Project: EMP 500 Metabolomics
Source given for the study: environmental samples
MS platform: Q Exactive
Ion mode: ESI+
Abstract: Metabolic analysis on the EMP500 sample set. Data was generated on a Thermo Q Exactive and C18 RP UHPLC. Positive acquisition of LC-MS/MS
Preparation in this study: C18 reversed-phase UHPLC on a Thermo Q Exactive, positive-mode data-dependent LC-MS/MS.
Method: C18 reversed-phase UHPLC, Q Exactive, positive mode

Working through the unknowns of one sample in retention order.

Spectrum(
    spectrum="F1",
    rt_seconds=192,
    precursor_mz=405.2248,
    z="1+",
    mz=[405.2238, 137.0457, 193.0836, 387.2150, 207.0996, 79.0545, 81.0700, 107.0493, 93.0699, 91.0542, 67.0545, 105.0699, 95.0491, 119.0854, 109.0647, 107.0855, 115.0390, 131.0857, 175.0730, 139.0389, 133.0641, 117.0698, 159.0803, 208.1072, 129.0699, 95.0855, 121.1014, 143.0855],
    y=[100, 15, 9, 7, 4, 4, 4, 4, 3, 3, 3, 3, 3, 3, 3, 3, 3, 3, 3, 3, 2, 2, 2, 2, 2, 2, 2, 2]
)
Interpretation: Losses from the precursor: H2O to 387.2150. Fragments with one fitting formula: 143.0855 C11H11+, 137.0457 C5H5N4O+, 131.0857 C10H11+, 129.0699 C10H9+, 121.1014 C9H13+, 119.0854 C9H11+, 117.0698 C9H9+, 115.0390 C5H7O3+, 107.0855 C8H11+, 107.0493 C7H7O+, 105.0699 C8H9+, 95.0855 C7H11+, 93.0699 C7H9+, 91.0542 C7H7+, 81.0700 C6H9+, 79.0545 C6H7+, 67.0545 C5H7+. Candidate ion formulas, none certain: C19H29N6O4+ 0.19.

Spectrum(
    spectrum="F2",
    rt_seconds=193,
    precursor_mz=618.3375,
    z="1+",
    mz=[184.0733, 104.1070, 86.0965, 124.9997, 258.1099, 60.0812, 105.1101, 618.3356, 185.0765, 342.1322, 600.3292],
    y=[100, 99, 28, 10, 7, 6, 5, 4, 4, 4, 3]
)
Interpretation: C30H53NO10P+; most likely C30H52NO10P as [M+H]+. No structure assigned. Likely class: Glycerophospholipids.
Peaks: m/z 60.0812 C3H10N+; m/z 86.0965 C5H12N+; m/z 104.1070 C5H14NO+; m/z 124.9997 C2H6O4P+; m/z 184.0733 C5H15NO4P+; m/z 258.1099 C8H21NO6P+; m/z 618.3356 C30H53NO10P+ (precursor)

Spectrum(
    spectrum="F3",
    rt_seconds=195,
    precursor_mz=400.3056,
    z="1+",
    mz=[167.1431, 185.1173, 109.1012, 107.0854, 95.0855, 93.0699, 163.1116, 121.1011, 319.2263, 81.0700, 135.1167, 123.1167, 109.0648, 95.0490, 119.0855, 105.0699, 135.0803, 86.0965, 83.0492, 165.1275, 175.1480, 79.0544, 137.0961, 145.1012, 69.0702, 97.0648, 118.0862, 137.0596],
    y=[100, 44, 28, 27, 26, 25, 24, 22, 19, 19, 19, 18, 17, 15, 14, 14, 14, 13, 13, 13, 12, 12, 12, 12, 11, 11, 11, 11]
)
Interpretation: C22H42NO5+; most likely C22H38O5 as [M+NH4]+. No structure assigned.
Peaks: m/z 69.0702 C5H9+; m/z 79.0544 C6H7+; m/z 81.0700 C6H9+; m/z 83.0492 C5H7O+; m/z 93.0699 C7H9+; m/z 95.0490 C6H7O+; m/z 95.0855 C7H11+; m/z 97.0648 C6H9O+; m/z 105.0699 C8H9+; m/z 107.0854 C8H11+; m/z 109.0648 C7H9O+; m/z 109.1012 C8H13+; m/z 119.0855 C9H11+; m/z 121.1011 C9H13+; m/z 123.1167 C9H15+; m/z 135.0803 C9H11O+; m/z 135.1167 C10H15+; m/z 137.0596 C8H9O2+; m/z 137.0961 C9H13O+; m/z 145.1012 C11H13+; m/z 163.1116 C11H15O+; m/z 165.1275 C11H17O+; m/z 167.1431 C11H19O+; m/z 175.1480 C13H19+; m/z 185.1173 C10H17O3+; m/z 319.2263 C20H31O3+ (loss of C2H11NO2)

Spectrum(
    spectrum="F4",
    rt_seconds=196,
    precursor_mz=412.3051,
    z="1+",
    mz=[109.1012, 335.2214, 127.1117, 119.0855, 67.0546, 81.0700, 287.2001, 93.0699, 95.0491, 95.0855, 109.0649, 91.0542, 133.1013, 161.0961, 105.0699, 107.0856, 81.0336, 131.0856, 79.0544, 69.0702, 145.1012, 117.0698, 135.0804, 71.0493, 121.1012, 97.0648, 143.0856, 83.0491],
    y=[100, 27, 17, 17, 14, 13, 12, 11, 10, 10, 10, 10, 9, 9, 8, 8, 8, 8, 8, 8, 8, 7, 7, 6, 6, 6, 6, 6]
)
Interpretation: Ion formula probably C23H42NO5+.
Peaks: m/z 67.0546 C5H7+; m/z 69.0702 C5H9+; m/z 71.0493 C4H7O+; m/z 79.0544 C6H7+; m/z 81.0336 C5H5O+; m/z 81.0700 C6H9+; m/z 83.0491 C5H7O+; m/z 91.0542 C7H7+; m/z 93.0699 C7H9+; m/z 95.0491 C6H7O+; m/z 95.0855 C7H11+; m/z 97.0648 C6H9O+; m/z 105.0699 C8H9+; m/z 107.0856 C8H11+; m/z 109.0649 C7H9O+; m/z 109.1012 C8H13+; m/z 117.0698 C9H9+; m/z 119.0855 C9H11+; m/z 121.1012 C9H13+; m/z 127.1117 C8H15O+; m/z 131.0856 C10H11+; m/z 133.1013 C10H13+; m/z 135.0804 C9H11O+; m/z 143.0856 C11H11+; m/z 145.1012 C11H13+; m/z 161.0961 C11H13O+; m/z 335.2214 C20H31O4+ (loss of C3H11NO)
Candidates for C23H38O5 [M+NH4]+, with the chance of each: Gemeprost, CCCCC(C)(C)C(O)C=CC1C(O)CC(=O)C1CCCCC=CC(=O)OC (0.25); Butaprost (free acid), CCCC1(C(O)CC=CC2C(O)CC(=O)C2CCCCCCC(=O)O)CCC1 (0.11); something else (0.64)

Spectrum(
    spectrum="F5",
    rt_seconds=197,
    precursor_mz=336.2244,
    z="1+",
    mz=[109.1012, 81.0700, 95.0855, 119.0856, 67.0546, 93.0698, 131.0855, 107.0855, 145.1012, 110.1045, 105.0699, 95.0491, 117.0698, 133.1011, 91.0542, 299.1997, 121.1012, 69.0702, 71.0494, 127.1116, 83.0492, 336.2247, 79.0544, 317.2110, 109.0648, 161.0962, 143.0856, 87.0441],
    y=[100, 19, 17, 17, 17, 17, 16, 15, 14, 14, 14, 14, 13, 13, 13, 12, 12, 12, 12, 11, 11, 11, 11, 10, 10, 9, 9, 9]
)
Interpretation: Fragments with one fitting formula: 133.1011 C10H13+, 131.0855 C10H11+, 121.1012 C9H13+, 119.0856 C9H11+, 117.0698 C9H9+, 109.1012 C8H13+, 109.0648 C7H9O+, 107.0855 C8H11+, 105.0699 C8H9+, 95.0855 C7H11+, 93.0698 C7H9+, 91.0542 C7H7+, 87.0441 C4H7O2+, 83.0492 C5H7O+, 81.0700 C6H9+, 79.0544 C6H7+, 71.0494 C4H7O+, 69.0702 C5H9+, 67.0546 C5H7+.

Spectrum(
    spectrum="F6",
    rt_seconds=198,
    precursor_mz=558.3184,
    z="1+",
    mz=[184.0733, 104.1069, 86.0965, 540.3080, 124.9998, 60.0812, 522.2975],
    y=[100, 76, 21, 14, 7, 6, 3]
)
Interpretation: A weak lead: LPC 20:5;O, C28H48NO8P, [M+H]+.
Peaks: m/z 60.0812 C3H10N+; m/z 86.0965 C5H12N+; m/z 104.1069 C5H14NO+; m/z 124.9998 C2H6O4P+; m/z 184.0733 C5H15NO4P+; m/z 540.3080 C28H47NO7P+ (loss of H2O)

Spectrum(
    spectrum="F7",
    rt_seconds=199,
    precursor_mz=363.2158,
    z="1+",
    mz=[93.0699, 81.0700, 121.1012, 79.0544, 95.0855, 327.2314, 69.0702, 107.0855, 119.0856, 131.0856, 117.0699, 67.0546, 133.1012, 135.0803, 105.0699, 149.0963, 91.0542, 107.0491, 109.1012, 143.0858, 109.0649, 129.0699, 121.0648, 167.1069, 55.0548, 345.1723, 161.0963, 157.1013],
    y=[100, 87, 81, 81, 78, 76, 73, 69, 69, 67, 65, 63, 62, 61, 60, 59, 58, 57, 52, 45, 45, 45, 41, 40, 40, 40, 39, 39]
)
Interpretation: Composition C21H31O5+; not identified further. This scan alone may not settle the call.
Peaks: m/z 55.0548 C4H7+; m/z 67.0546 C5H7+; m/z 69.0702 C5H9+; m/z 79.0544 C6H7+; m/z 81.0700 C6H9+; m/z 91.0542 C7H7+; m/z 93.0699 C7H9+; m/z 95.0855 C7H11+; m/z 105.0699 C8H9+; m/z 107.0491 C7H7O+; m/z 107.0855 C8H11+; m/z 109.0649 C7H9O+; m/z 109.1012 C8H13+; m/z 117.0699 C9H9+; m/z 119.0856 C9H11+; m/z 121.0648 C8H9O+; m/z 121.1012 C9H13+; m/z 129.0699 C10H9+; m/z 131.0856 C10H11+; m/z 133.1012 C10H13+; m/z 135.0803 C9H11O+; m/z 143.0858 C11H11+; m/z 149.0963 C10H13O+; m/z 157.1013 C12H13+; m/z 161.0963 C11H13O+; m/z 167.1069 C10H15O2+ (loss of C11H16O3)

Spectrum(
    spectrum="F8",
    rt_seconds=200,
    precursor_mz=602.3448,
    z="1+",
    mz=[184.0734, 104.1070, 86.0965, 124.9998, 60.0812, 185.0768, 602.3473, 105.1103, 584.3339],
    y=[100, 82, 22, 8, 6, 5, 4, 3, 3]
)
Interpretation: Probably PC 22:4;O, C30H52NO9P, as [M+H]+.
Peaks: m/z 60.0812 C3H10N+; m/z 86.0965 C5H12N+; m/z 104.1070 C5H14NO+; m/z 124.9998 C2H6O4P+; m/z 184.0734 C5H15NO4P+; m/z 602.3473 C30H53NO9P+ (precursor)

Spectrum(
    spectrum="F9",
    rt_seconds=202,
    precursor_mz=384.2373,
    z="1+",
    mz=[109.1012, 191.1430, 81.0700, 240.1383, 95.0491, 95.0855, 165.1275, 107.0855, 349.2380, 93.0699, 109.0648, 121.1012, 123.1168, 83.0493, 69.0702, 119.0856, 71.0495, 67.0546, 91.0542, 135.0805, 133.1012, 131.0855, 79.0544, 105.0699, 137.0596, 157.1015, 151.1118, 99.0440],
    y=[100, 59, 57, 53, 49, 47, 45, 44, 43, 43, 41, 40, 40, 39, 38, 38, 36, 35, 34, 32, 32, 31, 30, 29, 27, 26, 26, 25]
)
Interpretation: C20H34NO6+; most likely C20H30O6 as [M+NH4]+. No structure assigned.
Peaks: m/z 67.0546 C5H7+; m/z 69.0702 C5H9+; m/z 71.0495 C4H7O+; m/z 79.0544 C6H7+; m/z 81.0700 C6H9+; m/z 83.0493 C5H7O+; m/z 91.0542 C7H7+; m/z 93.0699 C7H9+; m/z 95.0491 C6H7O+; m/z 95.0855 C7H11+; m/z 99.0440 C5H7O2+; m/z 105.0699 C8H9+; m/z 107.0855 C8H11+; m/z 109.0648 C7H9O+; m/z 109.1012 C8H13+; m/z 119.0856 C9H11+; m/z 121.1012 C9H13+; m/z 123.1168 C9H15+; m/z 131.0855 C10H11+; m/z 133.1012 C10H13+; m/z 135.0805 C9H11O+; m/z 137.0596 C8H9O2+; m/z 151.1118 C10H15O+; m/z 157.1015 C12H13+; m/z 165.1275 C11H17O+; m/z 191.1430 C13H19O+ (loss of C7H15NO5)

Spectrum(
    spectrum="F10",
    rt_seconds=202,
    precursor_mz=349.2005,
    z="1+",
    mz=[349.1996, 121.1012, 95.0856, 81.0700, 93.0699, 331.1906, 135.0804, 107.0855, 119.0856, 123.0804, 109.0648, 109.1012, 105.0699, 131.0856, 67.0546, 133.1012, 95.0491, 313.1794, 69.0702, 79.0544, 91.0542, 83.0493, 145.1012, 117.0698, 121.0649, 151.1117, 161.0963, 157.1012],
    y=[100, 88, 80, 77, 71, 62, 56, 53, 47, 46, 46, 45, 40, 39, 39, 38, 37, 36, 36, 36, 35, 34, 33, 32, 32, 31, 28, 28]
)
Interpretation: Composition C20H29O5+; not identified further. This scan alone may not settle the call.
Peaks: m/z 67.0546 C5H7+; m/z 69.0702 C5H9+; m/z 79.0544 C6H7+; m/z 81.0700 C6H9+; m/z 83.0493 C5H7O+; m/z 91.0542 C7H7+; m/z 93.0699 C7H9+; m/z 95.0491 C6H7O+; m/z 95.0856 C7H11+; m/z 105.0699 C8H9+; m/z 107.0855 C8H11+; m/z 109.0648 C7H9O+; m/z 109.1012 C8H13+; m/z 117.0698 C9H9+; m/z 119.0856 C9H11+; m/z 121.0649 C8H9O+; m/z 121.1012 C9H13+; m/z 123.0804 C8H11O+; m/z 131.0856 C10H11+; m/z 133.1012 C10H13+; m/z 135.0804 C9H11O+; m/z 145.1012 C11H13+; m/z 151.1117 C10H15O+ (loss of C10H14O4); m/z 157.1012 C12H13+ (loss of C8H16O5); m/z 161.0963 C11H13O+ (loss of C9H16O4); m/z 313.1794 C20H25O3+ (loss of 2 H2O); m/z 331.1906 C20H27O4+ (loss of H2O); m/z 349.1996 C20H29O5+ (precursor)

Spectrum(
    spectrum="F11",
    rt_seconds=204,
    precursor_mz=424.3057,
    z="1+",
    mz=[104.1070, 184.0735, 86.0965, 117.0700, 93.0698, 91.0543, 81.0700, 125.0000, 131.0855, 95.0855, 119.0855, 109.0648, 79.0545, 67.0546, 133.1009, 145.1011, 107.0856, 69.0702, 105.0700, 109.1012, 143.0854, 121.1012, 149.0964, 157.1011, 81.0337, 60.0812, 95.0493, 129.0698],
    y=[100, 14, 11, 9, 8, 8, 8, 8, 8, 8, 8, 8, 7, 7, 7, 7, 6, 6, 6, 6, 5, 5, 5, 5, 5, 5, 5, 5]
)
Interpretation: Ion formula probably C24H42NO5+. This scan alone may not settle the call.
Peaks: m/z 60.0812 C3H10N+; m/z 67.0546 C5H7+; m/z 69.0702 C5H9+; m/z 79.0545 C6H7+; m/z 81.0337 C5H5O+; m/z 81.0700 C6H9+; m/z 86.0965 C5H12N+; m/z 91.0543 C7H7+; m/z 93.0698 C7H9+; m/z 95.0493 C6H7O+; m/z 95.0855 C7H11+; m/z 104.1070 C5H14NO+; m/z 105.0700 C8H9+; m/z 107.0856 C8H11+; m/z 109.0648 C7H9O+; m/z 109.1012 C8H13+; m/z 117.0700 C9H9+; m/z 119.0855 C9H11+; m/z 121.1012 C9H13+; m/z 129.0698 C10H9+; m/z 131.0855 C10H11+; m/z 133.1009 C10H13+; m/z 143.0854 C11H11+; m/z 145.1011 C11H13+; m/z 149.0964 C10H13O+; m/z 157.1011 C12H13+; m/z 184.0735 C9H12O4+•

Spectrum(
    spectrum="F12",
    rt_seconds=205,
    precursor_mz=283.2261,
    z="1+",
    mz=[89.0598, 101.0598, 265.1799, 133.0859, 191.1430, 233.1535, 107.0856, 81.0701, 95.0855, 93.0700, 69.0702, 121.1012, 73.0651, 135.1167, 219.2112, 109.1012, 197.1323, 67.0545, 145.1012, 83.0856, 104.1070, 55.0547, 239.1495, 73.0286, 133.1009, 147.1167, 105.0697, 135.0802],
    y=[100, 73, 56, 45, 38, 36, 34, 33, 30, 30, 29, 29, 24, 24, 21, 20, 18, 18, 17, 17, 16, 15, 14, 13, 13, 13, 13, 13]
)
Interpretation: Ion formula probably C17H31O3+.
Peaks: m/z 55.0547 C4H7+; m/z 67.0545 C5H7+; m/z 69.0702 C5H9+; m/z 73.0286 C3H5O2+; m/z 73.0651 C4H9O+; m/z 81.0701 C6H9+; m/z 83.0856 C6H11+; m/z 93.0700 C7H9+ (loss of C10H22O3); m/z 95.0855 C7H11+ (loss of C10H20O3); m/z 101.0598 C5H9O2+ (loss of C12H22O); m/z 105.0697 C8H9+ (loss of C9H22O3); m/z 107.0856 C8H11+ (loss of C9H20O3); m/z 109.1012 C8H13+ (loss of C9H18O3); m/z 121.1012 C9H13+ (loss of C8H18O3); m/z 133.1009 C10H13+ (loss of C7H18O3); m/z 135.0802 C9H11O+ (loss of C8H20O2); m/z 135.1167 C10H15+ (loss of C7H16O3); m/z 145.1012 C11H13+ (loss of C6H18O3); m/z 147.1167 C11H15+ (loss of C6H16O3); m/z 219.2112 C16H27+ (loss of CH2O2 + H2O)

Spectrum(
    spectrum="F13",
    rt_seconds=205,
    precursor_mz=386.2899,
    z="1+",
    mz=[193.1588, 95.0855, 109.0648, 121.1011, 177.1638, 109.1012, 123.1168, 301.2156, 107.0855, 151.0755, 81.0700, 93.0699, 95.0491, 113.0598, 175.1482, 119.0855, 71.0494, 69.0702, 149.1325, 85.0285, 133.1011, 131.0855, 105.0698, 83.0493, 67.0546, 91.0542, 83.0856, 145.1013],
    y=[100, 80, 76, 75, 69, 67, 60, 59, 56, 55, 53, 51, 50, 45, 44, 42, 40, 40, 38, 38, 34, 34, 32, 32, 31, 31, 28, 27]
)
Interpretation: C21H40NO5+; most likely C21H36O5 as [M+NH4]+. No structure assigned.
Peaks: m/z 67.0546 C5H7+; m/z 69.0702 C5H9+; m/z 71.0494 C4H7O+; m/z 81.0700 C6H9+; m/z 83.0493 C5H7O+; m/z 83.0856 C6H11+; m/z 85.0285 C4H5O2+; m/z 91.0542 C7H7+; m/z 93.0699 C7H9+; m/z 95.0491 C6H7O+; m/z 95.0855 C7H11+; m/z 105.0698 C8H9+; m/z 107.0855 C8H11+; m/z 109.0648 C7H9O+; m/z 109.1012 C8H13+; m/z 113.0598 C6H9O2+; m/z 119.0855 C9H11+; m/z 121.1011 C9H13+; m/z 123.1168 C9H15+; m/z 131.0855 C10H11+; m/z 133.1011 C10H13+; m/z 145.1013 C11H13+; m/z 149.1325 C11H17+; m/z 151.0755 C9H11O2+; m/z 175.1482 C13H19+; m/z 177.1638 C13H21+; m/z 193.1588 C13H21O+ (loss of C8H19NO4); m/z 301.2156 C20H29O2+ (loss of CH11NO3)

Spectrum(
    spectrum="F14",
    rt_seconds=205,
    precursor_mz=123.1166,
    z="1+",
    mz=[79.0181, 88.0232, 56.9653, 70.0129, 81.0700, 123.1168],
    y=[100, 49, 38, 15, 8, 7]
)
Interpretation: Ion formula probably C9H15+. Some main peaks are unassigned, so the spectrum may be mixed.

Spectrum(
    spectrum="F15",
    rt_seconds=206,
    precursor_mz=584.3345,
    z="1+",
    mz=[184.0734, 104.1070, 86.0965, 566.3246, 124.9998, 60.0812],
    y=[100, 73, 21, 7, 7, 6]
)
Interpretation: A weak lead: LPC 22:6;O, C30H50NO8P, [M+H]+.
Peaks: m/z 60.0812 C3H10N+; m/z 86.0965 C5H12N+; m/z 104.1070 C5H14NO+; m/z 124.9998 C2H6O4P+; m/z 184.0734 C5H15NO4P+; m/z 566.3246 C30H49NO7P+ (loss of H2O)

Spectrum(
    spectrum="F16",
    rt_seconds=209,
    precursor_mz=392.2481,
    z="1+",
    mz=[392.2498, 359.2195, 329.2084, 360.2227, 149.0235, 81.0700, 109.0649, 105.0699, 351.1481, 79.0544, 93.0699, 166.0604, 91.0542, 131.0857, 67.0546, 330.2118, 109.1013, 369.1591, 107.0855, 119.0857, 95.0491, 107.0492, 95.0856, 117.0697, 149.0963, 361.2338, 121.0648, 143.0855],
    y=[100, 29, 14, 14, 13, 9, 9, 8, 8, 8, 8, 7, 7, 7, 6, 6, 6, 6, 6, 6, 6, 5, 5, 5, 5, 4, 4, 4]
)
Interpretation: Fragments with one fitting formula: 149.0963 C10H13O+, 143.0855 C11H11+, 131.0857 C10H11+, 121.0648 C8H9O+, 119.0857 C9H11+, 117.0697 C9H9+, 109.1013 C8H13+, 109.0649 C7H9O+, 107.0855 C8H11+, 107.0492 C7H7O+, 105.0699 C8H9+, 95.0856 C7H11+, 93.0699 C7H9+, 91.0542 C7H7+, 81.0700 C6H9+, 79.0544 C6H7+, 67.0546 C5H7+.

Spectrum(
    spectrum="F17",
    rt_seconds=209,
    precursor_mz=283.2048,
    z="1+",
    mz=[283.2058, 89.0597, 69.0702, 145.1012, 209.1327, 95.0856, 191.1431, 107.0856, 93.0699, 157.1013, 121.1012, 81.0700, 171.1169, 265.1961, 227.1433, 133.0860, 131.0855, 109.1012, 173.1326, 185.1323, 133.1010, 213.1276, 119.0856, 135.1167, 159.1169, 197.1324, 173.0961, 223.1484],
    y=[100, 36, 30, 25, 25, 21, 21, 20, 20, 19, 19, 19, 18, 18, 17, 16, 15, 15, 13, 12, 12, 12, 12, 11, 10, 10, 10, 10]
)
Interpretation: Ion formula probably C20H27O+.
Peaks: m/z 69.0702 C5H9+; m/z 81.0700 C6H9+; m/z 93.0699 C7H9+ (loss of C13H18O); m/z 95.0856 C7H11+ (loss of C13H16O); m/z 107.0856 C8H11+ (loss of C12H16O); m/z 109.1012 C8H13+ (loss of C12H14O); m/z 119.0856 C9H11+ (loss of C11H16O); m/z 121.1012 C9H13+ (loss of C11H14O); m/z 131.0855 C10H11+ (loss of C10H16O); m/z 133.1010 C10H13+ (loss of C10H14O); m/z 135.1167 C10H15+ (loss of C10H12O); m/z 145.1012 C11H13+ (loss of C9H14O); m/z 157.1013 C12H13+ (loss of C8H14O); m/z 159.1169 C12H15+ (loss of C8H12O); m/z 171.1169 C13H15+ (loss of C7H12O); m/z 173.0961 C12H13O+ (loss of C8H14); m/z 173.1326 C13H17+ (loss of C7H10O); m/z 185.1323 C14H17+ (loss of C6H10O); m/z 191.1431 C13H19O+ (loss of C7H8); m/z 197.1324 C15H17+ (loss of C5H10O); m/z 209.1327 C16H17+ (loss of C4H10O); m/z 213.1276 C15H17O+ (loss of C5H10); m/z 223.1484 C17H19+ (loss of C3H8O); m/z 227.1433 C16H19O+ (loss of C4H8); m/z 265.1961 C20H25+ (loss of H2O); m/z 283.2058 C20H27O+ (precursor)

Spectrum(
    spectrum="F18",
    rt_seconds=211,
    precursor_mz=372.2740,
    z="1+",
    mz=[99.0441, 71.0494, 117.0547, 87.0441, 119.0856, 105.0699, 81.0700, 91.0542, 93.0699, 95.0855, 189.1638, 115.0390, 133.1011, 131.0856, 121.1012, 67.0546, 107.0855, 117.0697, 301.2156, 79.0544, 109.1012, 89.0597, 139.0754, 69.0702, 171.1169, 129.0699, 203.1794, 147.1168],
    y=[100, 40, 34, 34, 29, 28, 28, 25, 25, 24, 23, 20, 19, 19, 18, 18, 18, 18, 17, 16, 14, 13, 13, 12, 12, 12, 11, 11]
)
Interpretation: C20H38NO5+; most likely C20H34O5 as [M+NH4]+. No structure assigned.
Peaks: m/z 67.0546 C5H7+; m/z 69.0702 C5H9+; m/z 71.0494 C4H7O+; m/z 79.0544 C6H7+; m/z 81.0700 C6H9+; m/z 87.0441 C4H7O2+; m/z 91.0542 C7H7+; m/z 93.0699 C7H9+; m/z 95.0855 C7H11+; m/z 99.0441 C5H7O2+; m/z 105.0699 C8H9+; m/z 107.0855 C8H11+; m/z 109.1012 C8H13+; m/z 115.0390 C5H7O3+; m/z 117.0547 C5H9O3+; m/z 117.0697 C9H9+; m/z 119.0856 C9H11+; m/z 121.1012 C9H13+; m/z 129.0699 C10H9+; m/z 131.0856 C10H11+; m/z 133.1011 C10H13+; m/z 139.0754 C8H11O2+; m/z 147.1168 C11H15+; m/z 171.1169 C13H15+; m/z 189.1638 C14H21+ (loss of C6H17NO5); m/z 203.1794 C15H23+ (loss of C5H15NO5); m/z 301.2156 C20H29O2+ (loss of H9NO3)

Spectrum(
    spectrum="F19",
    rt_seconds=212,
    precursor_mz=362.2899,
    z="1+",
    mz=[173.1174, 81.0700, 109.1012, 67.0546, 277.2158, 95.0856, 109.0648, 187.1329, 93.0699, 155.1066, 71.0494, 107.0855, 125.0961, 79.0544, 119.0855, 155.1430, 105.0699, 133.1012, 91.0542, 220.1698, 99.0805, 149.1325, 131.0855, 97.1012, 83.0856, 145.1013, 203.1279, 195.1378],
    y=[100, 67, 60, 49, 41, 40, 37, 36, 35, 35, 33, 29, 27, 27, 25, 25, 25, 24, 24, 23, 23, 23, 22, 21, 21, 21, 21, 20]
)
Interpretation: A weak lead: FA 18:1;O3 methyl ester, C19H36O5, [M+NH4]+.
Peaks: m/z 67.0546 C5H7+; m/z 71.0494 C4H7O+; m/z 79.0544 C6H7+; m/z 81.0700 C6H9+; m/z 83.0856 C6H11+; m/z 91.0542 C7H7+; m/z 93.0699 C7H9+; m/z 95.0856 C7H11+; m/z 97.1012 C7H13+; m/z 99.0805 C6H11O+; m/z 105.0699 C8H9+; m/z 107.0855 C8H11+; m/z 109.0648 C7H9O+; m/z 109.1012 C8H13+; m/z 119.0855 C9H11+; m/z 125.0961 C8H13O+; m/z 131.0855 C10H11+; m/z 133.1012 C10H13+; m/z 145.1013 C11H13+; m/z 149.1325 C11H17+; m/z 155.1066 C9H15O2+; m/z 155.1430 C10H19O+; m/z 173.1174 C9H17O3+ (loss of C10H23NO2); m/z 187.1329 C10H19O3+ (loss of C9H21NO2); m/z 195.1378 C12H19O2+ (loss of C7H21NO3); m/z 203.1279 C10H19O4+ (loss of C9H21NO); m/z 277.2158 C18H29O2+ (loss of CH11NO3)
